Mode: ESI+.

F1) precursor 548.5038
(238.2535,121) (C16H32N+)
(239.2530,22)
(250.2522,999) (C17H32N+)
(251.2559,218)
(264.2666,27)
(268.2617,194) (C17H34NO+)
(269.2703,28)
(530.4940,21)
(531.5096,28)
(545.4037,28)
Tentatively the lipid Cer 35:3;O2 (C35H65NO3, [M+H]+). (p = 0.54). Retention time: 643 s.

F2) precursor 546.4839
(250.2505,116) (C15H33NNa+)
(278.2840,74) (C19H36N+)
(546.4867,999) (precursor)
Probably Cer 33:1;O2, C33H65NO3, as [M+Na]+. This ion alone may not settle the call. (p = 0.90). Retention time: 665 s.

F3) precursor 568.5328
(252.2680,220) (C17H34N+)
(253.2729,52)
(264.2680,999) (C18H34N+)
(265.2714,235)
(266.2812,103)
(278.2827,396) (C19H36N+)
(279.2857,64)
(282.2783,237) (C18H36NO+)
(283.2831,76)
(286.2755,26)
(294.2811,27)
(296.2941,59) (C19H38NO+)
(310.3093,24)
(312.2875,25)
(520.5062,50) (C34H66NO2+)
(532.5079,84) (C35H66NO2+)
(550.5141,72)
(551.5185,44)
C35H70NO4+; most likely C35H69NO4 as [M+H]+. No structure assigned. (p = 0.92). Retention time: 673 s.

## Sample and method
Source given for the study: food metagenome
Acquired on: maXis
Study design: A large collection of diverse food and beverage samples analysed by untargeted LC-MS/MS under the Global FoodOmics protocol. The data are used to build a food chemical inventory and molecular family trees (Qemistree). There is no experimental intervention.
Method: dilution 5x
Material: adult mouse; feet
Study: GFOP - subsets - Qemistree
